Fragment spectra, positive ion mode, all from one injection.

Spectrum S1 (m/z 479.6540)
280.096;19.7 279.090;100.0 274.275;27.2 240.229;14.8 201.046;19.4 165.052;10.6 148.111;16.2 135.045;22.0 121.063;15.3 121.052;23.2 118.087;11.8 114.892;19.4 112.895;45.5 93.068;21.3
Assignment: Low-mass fragments fit 118.087 C5H12NO2+. Formula: undetermined. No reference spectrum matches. tR 9.6 min.

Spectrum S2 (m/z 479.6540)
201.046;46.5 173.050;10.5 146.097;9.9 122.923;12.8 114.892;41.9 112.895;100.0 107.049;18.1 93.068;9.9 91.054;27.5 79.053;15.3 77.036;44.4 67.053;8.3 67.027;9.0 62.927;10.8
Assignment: Low-mass fragments fit 107.049 C7H7O+. Formula: undetermined. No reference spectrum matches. tR 9.6 min.

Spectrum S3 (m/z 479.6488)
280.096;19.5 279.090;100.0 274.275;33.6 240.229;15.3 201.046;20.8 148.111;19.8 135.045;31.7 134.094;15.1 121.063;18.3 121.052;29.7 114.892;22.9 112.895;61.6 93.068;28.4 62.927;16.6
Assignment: Formula: undetermined. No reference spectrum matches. tR 9.6 min.

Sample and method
Method: in-house method, reversed-phase LC-HRMS
Run type: blank
Keywords: Network
MassIVE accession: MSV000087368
